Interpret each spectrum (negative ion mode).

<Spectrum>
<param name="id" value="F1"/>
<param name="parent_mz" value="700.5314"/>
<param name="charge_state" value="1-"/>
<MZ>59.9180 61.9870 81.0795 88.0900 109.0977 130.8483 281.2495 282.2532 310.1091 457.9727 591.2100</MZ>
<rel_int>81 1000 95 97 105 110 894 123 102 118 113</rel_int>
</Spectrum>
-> Best ion formula, uncertain: C39H75NO7P-. The spectrum may be mixed. Elutes at 633 s. Energy setting: 24.
Annotated peaks: 281.2495 C18H33O2-

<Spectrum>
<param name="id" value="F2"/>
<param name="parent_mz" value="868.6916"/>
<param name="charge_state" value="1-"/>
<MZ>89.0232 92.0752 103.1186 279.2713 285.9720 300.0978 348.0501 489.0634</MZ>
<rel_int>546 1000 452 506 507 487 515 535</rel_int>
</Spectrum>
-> Best ion formula, uncertain: C50H94NO10-. Much of the strong signal is not assigned to this ion. Elutes at 636 s. Energy setting: 24.

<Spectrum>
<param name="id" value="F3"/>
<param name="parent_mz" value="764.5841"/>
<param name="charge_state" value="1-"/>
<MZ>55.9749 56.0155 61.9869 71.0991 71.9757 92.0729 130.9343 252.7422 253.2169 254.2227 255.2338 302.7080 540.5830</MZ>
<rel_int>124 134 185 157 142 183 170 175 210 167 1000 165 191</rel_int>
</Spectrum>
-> Composition C41H83NO9P-; not identified further. Likely class: Glycerophospholipids. This scan alone may not settle the call. Elutes at 652 s. Energy setting: 24.
Annotated peaks: 255.2338 C16H31O2-; 253.2169 C16H29O2-; 92.0729 C3H10NO2-; 56.0155 C2H2NO-

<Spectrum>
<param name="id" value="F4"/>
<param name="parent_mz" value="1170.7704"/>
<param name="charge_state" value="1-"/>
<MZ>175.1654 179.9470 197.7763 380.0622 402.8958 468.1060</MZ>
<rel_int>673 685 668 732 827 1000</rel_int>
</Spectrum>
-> Best ion formula, uncertain: C60H113ClNO18-. This ion alone may not settle the call. Elutes at 652 s. Energy setting: 24.

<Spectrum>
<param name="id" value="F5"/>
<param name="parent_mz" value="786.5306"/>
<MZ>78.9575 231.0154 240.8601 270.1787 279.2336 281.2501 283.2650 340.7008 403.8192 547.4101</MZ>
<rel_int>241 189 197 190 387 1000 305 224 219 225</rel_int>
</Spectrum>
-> Best ion formula, uncertain: C42H77NO10P-. Elutes at 658 s. Energy setting: 24.
Annotated peaks: 283.2650 C18H35O2-; 281.2501 C18H33O2-; 279.2336 C18H31O2-

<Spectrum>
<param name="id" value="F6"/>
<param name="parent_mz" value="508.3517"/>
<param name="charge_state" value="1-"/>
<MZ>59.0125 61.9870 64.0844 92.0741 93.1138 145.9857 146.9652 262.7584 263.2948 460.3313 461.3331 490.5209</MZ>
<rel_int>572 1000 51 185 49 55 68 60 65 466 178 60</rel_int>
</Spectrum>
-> Ranked ion formulas (unconfirmed): C25H50NO9- (62% of fragment height). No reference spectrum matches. Elutes at 662 s. Energy setting: 24.

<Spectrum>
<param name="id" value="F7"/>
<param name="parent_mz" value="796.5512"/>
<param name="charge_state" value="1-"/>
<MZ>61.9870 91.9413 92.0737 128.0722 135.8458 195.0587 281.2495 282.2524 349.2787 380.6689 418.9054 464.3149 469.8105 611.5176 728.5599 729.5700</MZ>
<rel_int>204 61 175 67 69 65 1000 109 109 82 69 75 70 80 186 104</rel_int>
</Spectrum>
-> Best ion formula, uncertain: C42H80NNaO9P-. This ion alone may not settle the call. Elutes at 663 s. Energy setting: 24.
Annotated peaks: 128.0722 C6H10NO2-

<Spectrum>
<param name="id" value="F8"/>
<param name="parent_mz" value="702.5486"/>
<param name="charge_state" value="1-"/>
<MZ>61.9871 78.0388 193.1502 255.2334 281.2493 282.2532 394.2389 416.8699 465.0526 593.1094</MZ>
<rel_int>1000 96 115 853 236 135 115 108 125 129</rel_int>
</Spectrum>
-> Best ion formula, uncertain: C39H77NO7P-. Elutes at 663 s. Energy setting: 24.
Annotated peaks: 394.2389 C18H37NO6P-; 281.2493 C18H33O2-; 255.2334 C16H31O2-

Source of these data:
Sample origin: Homo sapiens
Mass spectrometer: Thermo Q Exactive Orbitrap
This injection: strain: K562; genotype: IFITM3 overexpression; material: cultured cells; group: K562 Oe-IFITM3; chromatography: Reversed phase; ACQUITY UPLC HSS T3 (150 x 2.1mm,1.8um)
Data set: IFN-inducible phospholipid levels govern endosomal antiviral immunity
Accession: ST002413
